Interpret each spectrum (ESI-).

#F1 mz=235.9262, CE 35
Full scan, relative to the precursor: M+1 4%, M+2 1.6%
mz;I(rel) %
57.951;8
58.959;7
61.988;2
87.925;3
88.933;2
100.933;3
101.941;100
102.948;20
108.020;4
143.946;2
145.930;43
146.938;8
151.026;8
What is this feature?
Reads as inorganic or metal-containing ion. Retention 2.2 min.

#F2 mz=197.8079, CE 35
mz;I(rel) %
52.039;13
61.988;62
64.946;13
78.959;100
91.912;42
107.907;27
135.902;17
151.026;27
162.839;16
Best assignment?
Reads as inorganic or metal-containing ion. The spectrum may be mixed. Retention 2.1 min.

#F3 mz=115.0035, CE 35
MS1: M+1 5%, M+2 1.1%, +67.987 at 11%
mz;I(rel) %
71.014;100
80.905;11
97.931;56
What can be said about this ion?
Best ion formula, uncertain: C4H3O4-. Retention 2.1 min.
Assigned peaks: 71.014: C3H3O2- loss of CO2
Chance of each structure for C4H4O4 [M-H]-: 0.36 Fumaric acid, O=C(O)C=CC(=O)O; 0.64 none of these

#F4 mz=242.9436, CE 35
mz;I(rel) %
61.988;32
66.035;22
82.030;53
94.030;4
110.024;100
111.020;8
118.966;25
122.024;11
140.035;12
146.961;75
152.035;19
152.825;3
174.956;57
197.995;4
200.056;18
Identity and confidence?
Formula: undetermined. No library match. The spectrum may be mixed. Retention 2.2 min.

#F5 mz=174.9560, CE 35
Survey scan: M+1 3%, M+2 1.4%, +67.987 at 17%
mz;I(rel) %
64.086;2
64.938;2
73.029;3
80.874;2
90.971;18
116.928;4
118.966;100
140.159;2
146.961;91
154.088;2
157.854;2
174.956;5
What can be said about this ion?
Reads as calcium adduct ion (CaC3H3O6-). Retention 2.2 min.

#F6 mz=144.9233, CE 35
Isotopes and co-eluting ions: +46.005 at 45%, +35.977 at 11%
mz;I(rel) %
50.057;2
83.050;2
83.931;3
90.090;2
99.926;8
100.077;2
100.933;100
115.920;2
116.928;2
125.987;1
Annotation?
Reads as inorganic or metal-containing ion. Retention 2.1 min.

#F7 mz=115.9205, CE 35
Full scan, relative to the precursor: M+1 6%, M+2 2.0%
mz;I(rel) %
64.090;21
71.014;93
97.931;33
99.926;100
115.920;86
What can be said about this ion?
Reads as inorganic or metal-containing ion. Retention 2.1 min.

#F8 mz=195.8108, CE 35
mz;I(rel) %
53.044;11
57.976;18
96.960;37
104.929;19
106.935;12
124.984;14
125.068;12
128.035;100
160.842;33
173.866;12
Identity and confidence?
Reads as inorganic or metal-containing ion. This scan alone may not settle the call. The spectrum may be mixed. Retention 2.1 min.

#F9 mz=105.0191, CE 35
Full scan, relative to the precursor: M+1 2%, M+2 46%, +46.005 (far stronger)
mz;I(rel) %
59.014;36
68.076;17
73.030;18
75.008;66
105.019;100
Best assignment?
Best ion formula, uncertain: C3H5O4-. Retention 2.2 min.
Assigned peaks: 105.019: C3H5O4- precursor; 75.008: C2H3O3- loss of CH2O; 59.014: C2H3O2- loss of CH2O2

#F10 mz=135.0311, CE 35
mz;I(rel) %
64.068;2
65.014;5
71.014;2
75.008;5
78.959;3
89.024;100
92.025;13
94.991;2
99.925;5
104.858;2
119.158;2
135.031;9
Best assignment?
The ion is C5H3N4O-. This scan alone may not settle the call. The spectrum may be mixed. Retention 2.1 min.

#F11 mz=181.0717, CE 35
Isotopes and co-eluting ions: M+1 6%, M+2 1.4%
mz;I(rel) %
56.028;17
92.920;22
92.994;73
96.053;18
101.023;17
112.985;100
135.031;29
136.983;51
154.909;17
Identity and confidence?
Best ion formula, uncertain: C6H13O6-. Some main peaks are unassigned, so the spectrum may be mixed. Retention 2.2 min.

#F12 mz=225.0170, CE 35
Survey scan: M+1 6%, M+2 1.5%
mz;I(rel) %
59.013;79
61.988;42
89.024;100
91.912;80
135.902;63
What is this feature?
Best ion formula, uncertain: C6H10O7P-. This scan alone may not settle the call. Some main peaks are unassigned, so the spectrum may be mixed. Retention 2.2 min.

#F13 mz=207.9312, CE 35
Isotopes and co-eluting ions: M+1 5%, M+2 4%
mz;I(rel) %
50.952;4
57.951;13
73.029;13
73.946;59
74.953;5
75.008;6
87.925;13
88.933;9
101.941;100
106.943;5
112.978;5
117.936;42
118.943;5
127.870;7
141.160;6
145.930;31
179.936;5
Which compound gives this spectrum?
Reads as inorganic or metal-containing ion. Retention 2.2 min.

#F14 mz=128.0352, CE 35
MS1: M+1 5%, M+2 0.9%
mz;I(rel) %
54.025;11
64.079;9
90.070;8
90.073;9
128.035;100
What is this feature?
Best ion formula, uncertain: C5H6NO3-. Retention 2.2 min.

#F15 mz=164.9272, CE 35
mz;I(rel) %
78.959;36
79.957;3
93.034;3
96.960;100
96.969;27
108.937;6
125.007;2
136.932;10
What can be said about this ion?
Reads as inorganic or metal-containing ion. The spectrum may be mixed. Retention 2.1 min.

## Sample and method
Sample origin: Homo sapiens
Instrument: Thermo Fusion Tribrid Orbitrap
Treatment: none (non-IBD control)
Material: colon biopsy
Clinical group: non-IBD control
Sample: sample source: Biopsy; chromatography: Reversed phase; ACQUITY UPLC CSH C18 (100 x 1 mm, 1.7 um); factor: Control
Project: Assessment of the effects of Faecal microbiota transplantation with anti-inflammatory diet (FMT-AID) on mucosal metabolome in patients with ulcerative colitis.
